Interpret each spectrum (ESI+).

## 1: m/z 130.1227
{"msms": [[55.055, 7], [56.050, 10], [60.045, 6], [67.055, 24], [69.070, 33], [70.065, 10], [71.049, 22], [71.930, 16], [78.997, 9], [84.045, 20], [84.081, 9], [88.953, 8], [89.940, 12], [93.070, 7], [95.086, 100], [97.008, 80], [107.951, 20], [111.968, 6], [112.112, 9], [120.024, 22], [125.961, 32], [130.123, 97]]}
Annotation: Composition C7H16NO+; not identified further. It comes off at 1.1 min.

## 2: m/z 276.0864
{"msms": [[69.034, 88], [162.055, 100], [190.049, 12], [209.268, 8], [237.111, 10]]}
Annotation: Ion C14H14NO5+, likely [M+H]+ of C14H13NO5; structure open. It comes off at 1.1 min.
Chance of each structure for C14H13NO5 [M+H]+: CC=CC(=O)OCC(=O)c1ccc2c(c1)NC(=O)CO2 (13%); O=C1COc2ccc(C(=O)COC(=O)C3CC3)cc2N1 (9%); O=C(O)C1C2C=CC(O2)C1C(=O)Nc1ccc(O)cc1 (7%); something else (71%)
Peak assignments: 69.034 = C4H5O+; 162.055 = C9H8NO2+ (C5H6O3 lost); 190.049 = C10H8NO3+ (C4H6O2 lost)

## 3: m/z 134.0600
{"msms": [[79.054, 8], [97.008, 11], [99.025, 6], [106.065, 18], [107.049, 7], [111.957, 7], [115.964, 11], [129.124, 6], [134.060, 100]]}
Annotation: Tentatively 2-Oxindole, O=C1Cc2ccccc2N1 (C8H7NO, [M+H]+). It comes off at 1.1 min.

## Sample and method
Source given for the study: environmental samples
Acquired on: Q Exactive
Preparation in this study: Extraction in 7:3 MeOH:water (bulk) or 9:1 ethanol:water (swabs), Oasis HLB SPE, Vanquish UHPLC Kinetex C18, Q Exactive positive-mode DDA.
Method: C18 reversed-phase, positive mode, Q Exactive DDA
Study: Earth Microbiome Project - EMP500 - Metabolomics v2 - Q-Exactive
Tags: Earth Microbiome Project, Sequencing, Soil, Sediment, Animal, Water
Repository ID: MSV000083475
